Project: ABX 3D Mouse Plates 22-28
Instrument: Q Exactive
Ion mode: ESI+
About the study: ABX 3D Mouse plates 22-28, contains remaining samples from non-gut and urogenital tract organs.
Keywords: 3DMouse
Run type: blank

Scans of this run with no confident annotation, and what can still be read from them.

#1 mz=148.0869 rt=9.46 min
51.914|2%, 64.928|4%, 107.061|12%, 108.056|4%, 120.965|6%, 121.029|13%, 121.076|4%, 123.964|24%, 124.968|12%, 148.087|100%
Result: Tentative composition C8H10N3+.

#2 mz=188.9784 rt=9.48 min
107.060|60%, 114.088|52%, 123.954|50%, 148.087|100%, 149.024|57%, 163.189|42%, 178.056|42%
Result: Likely inorganic or metal-containing ion. A better scan would help confirm this. (p = 0.75)

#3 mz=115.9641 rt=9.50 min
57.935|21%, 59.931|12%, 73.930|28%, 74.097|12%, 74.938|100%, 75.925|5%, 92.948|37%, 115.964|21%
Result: Likely inorganic or metal-containing ion. (p = 0.80)

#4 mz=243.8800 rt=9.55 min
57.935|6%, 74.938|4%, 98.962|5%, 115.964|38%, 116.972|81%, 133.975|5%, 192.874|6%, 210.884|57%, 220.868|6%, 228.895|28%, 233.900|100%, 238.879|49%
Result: Likely inorganic or metal-containing ion. (p = 0.80)

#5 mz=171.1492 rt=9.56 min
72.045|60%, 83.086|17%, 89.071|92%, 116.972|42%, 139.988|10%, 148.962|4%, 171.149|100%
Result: [M+H]+ of C9H18N2O; best candidate, uncertain: 3-Cyclohexyl-1,1-dimethylurea, CN(C)C(=O)NC1CCCCC1. (p = 0.57).
Peak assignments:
  72.045 C3H6NO+ (C6H13N lost)
  83.086 C6H11+ (C3H8N2O lost)
  89.071 C3H9N2O+ (C6H10 lost)
  171.149 C9H19N2O+ precursor
Structure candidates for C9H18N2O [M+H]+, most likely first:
  3-Cyclohexyl-1,1-dimethylurea, CN(C)C(=O)NC1CCCCC1, p=0.57
  none of these, p=0.43

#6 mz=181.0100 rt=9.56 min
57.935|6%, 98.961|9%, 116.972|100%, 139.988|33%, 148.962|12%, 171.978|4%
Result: Likely inorganic or metal-containing ion. (p = 0.80)

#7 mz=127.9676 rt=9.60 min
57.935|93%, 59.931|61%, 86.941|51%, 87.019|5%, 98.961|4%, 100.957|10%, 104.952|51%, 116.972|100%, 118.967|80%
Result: Likely inorganic or metal-containing ion. (p = 0.80)

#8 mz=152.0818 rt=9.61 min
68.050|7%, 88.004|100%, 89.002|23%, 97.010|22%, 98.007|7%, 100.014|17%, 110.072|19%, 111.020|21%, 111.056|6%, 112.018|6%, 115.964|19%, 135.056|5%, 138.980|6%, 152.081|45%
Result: Tentative composition C7H10N3O+.

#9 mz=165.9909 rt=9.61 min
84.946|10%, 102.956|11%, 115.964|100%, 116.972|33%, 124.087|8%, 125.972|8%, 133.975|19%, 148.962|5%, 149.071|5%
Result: Likely inorganic or metal-containing ion. (p = 0.80)

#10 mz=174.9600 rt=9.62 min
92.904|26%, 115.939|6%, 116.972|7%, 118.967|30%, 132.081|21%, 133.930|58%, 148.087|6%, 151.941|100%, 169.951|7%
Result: Likely inorganic or metal-containing ion. (p = 0.80)

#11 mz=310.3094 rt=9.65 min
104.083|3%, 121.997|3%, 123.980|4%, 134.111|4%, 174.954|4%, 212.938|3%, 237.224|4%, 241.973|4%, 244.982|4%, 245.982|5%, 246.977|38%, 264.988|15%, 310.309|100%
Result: Composition C20H40NO+; not identified further. Possibly formed in the source.

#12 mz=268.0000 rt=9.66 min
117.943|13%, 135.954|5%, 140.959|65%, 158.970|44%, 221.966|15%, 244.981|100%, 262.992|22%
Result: Likely inorganic or metal-containing ion. (p = 0.80)

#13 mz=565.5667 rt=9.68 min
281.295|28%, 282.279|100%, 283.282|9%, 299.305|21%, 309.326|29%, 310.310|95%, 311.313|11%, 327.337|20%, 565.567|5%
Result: Likely N-[2-(hexadecanoylamino)ethyl]octadecanamide, CCCCCCCCCCCCCCCCCC(=O)NCCNC(=O)CCCCCCCCCCCCCCC or a close isomer (C36H72N2O2, [M+H]+). Likely class: Fatty Acyls. (p = 0.73).
Peak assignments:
  281.295 C18H37N2+
  282.279 C18H36NO+
  299.305 C18H39N2O+
  309.326 C20H41N2+
  310.310 C20H40NO+
  327.337 C20H43N2O+
  565.567 C36H73N2O2+ precursor
Structure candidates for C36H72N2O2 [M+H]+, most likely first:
  N-[2-(hexadecanoylamino)ethyl]octadecanamide, CCCCCCCCCCCCCCCCCC(=O)NCCNC(=O)CCCCCCCCCCCCCCC, p=0.73
  none of these, p=0.27

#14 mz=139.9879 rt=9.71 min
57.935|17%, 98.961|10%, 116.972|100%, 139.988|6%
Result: Likely inorganic or metal-containing ion. (p = 0.80)

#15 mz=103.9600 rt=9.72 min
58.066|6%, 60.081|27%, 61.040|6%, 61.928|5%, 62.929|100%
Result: Likely inorganic or metal-containing ion. A better scan would help confirm this. (p = 0.78)

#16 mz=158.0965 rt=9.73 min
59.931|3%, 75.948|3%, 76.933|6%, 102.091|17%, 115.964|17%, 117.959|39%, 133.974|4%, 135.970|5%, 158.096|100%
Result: Likely inorganic or metal-containing ion. (p = 0.80)

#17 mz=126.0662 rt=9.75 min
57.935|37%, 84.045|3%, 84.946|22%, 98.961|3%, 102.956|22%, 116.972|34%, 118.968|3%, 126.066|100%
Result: Tentative composition C5H8N3O+. Much of the strong signal is not assigned to this ion.

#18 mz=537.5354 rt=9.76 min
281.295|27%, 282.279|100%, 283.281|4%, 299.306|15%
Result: Tentatively N-[2-(hexadecanoylamino)ethyl]hexadecanamide, CCCCCCCCCCCCCCCC(=O)NCCNC(=O)CCCCCCCCCCCCCCC or a related isomer (C34H68N2O2, [M+H]+). Likely class: Fatty Acyls. (p = 0.68).
Peak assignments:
  281.295 C18H37N2+
  282.279 C18H36NO+
  299.306 C18H39N2O+
Structure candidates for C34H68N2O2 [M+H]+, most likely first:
  N-[2-(hexadecanoylamino)ethyl]hexadecanamide, CCCCCCCCCCCCCCCC(=O)NCCNC(=O)CCCCCCCCCCCCCCC, p=0.68
  none of these, p=0.32

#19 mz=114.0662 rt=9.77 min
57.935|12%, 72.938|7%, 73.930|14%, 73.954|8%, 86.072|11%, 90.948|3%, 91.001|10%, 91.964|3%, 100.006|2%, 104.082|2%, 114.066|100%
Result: Tentative composition C4H8N3O+.

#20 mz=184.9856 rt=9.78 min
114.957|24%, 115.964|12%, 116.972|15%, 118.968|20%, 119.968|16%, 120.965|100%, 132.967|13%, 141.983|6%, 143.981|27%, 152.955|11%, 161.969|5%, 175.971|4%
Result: Likely inorganic or metal-containing ion. (p = 0.80)

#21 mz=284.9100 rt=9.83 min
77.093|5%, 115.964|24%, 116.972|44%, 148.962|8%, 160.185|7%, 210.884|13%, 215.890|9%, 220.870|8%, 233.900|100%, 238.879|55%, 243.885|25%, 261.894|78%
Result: Likely inorganic or metal-containing ion. (p = 0.80)

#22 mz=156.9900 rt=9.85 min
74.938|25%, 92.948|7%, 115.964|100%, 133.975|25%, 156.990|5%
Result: Likely inorganic or metal-containing ion. (p = 0.80)

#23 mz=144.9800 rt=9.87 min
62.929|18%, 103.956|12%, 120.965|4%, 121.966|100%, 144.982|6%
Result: Likely inorganic or metal-containing ion. (p = 0.80)

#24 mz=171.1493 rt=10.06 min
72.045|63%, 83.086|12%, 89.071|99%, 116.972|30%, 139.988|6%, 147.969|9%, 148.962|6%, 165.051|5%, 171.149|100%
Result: [M+H]+ of C9H18N2O; best candidate, uncertain: 3-Cyclohexyl-1,1-dimethylurea, CN(C)C(=O)NC1CCCCC1. (p = 0.57).
Peak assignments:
  72.045 C3H6NO+ (C6H13N lost)
  83.086 C6H11+ (C3H8N2O lost)
  89.071 C3H9N2O+ (C6H10 lost)
  171.149 C9H19N2O+ precursor
Structure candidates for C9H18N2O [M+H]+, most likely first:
  3-Cyclohexyl-1,1-dimethylurea, CN(C)C(=O)NC1CCCCC1, p=0.57
  none of these, p=0.43

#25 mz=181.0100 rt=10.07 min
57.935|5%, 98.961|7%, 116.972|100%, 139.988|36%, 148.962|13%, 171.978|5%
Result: Likely inorganic or metal-containing ion. (p = 0.80)

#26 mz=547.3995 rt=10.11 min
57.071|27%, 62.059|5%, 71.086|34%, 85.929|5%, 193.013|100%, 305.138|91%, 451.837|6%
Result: Likely formula C33H54O6 ([M+H]+, ion C33H55O6+). Likely class: Benzene and substituted derivatives. (p = 1.00).
Peak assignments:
  57.071 C4H9+
  71.086 C5H11+
  193.013 C9H5O5+
  305.138 C17H21O5+
Structure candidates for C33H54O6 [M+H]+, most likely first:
  Tris(2-ethylhexyl)trimellitate, CCCCC(CC)COC(=O)c1ccc(C(=O)OCC(CC)CCCC)c(C(=O)OCC(CC)CCCC)c1, p=0.30
  tris(6-methylheptyl) benzene-1,2,4-tricarboxylate, CC(C)CCCCCOC(=O)c1ccc(C(=O)OCCCCCC(C)C)c(C(=O)OCCCCCC(C)C)c1, p=0.12
  trioctyl benzene-1,2,4-tricarboxylate, CCCCCCCCOC(=O)c1ccc(C(=O)OCCCCCCCC)c(C(=O)OCCCCCCCC)c1, p=0.11
  tris(2-ethylhexyl) benzene-1,2,3-tricarboxylate, CCCCC(CC)COC(=O)c1cccc(C(=O)OCC(CC)CCCC)c1C(=O)OCC(CC)CCCC, p=0.04
  tris(6-methylheptyl) benzene-1,2,3-tricarboxylate, CC(C)CCCCCOC(=O)c1cccc(C(=O)OCCCCCC(C)C)c1C(=O)OCCCCCC(C)C, p=0.04
  none of these, p=0.39

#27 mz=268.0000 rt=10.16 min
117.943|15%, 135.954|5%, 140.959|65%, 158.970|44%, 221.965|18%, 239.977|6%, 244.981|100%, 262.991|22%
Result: Likely inorganic or metal-containing ion. (p = 0.80)

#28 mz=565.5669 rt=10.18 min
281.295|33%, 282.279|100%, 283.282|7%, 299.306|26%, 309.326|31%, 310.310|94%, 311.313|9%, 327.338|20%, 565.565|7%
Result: Likely N-[2-(hexadecanoylamino)ethyl]octadecanamide, CCCCCCCCCCCCCCCCCC(=O)NCCNC(=O)CCCCCCCCCCCCCCC or a close isomer (C36H72N2O2, [M+H]+). Likely class: Fatty Acyls. (p = 0.73).
Peak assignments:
  281.295 C18H37N2+
  282.279 C18H36NO+
  299.306 C18H39N2O+
  309.326 C20H41N2+
  310.310 C20H40NO+
  327.338 C20H43N2O+
  565.565 C36H73N2O2+ precursor
Structure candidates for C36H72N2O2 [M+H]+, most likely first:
  N-[2-(hexadecanoylamino)ethyl]octadecanamide, CCCCCCCCCCCCCCCCCC(=O)NCCNC(=O)CCCCCCCCCCCCCCC, p=0.73
  none of these, p=0.27

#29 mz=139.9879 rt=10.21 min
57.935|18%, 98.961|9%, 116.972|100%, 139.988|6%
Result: Likely inorganic or metal-containing ion. (p = 0.80)
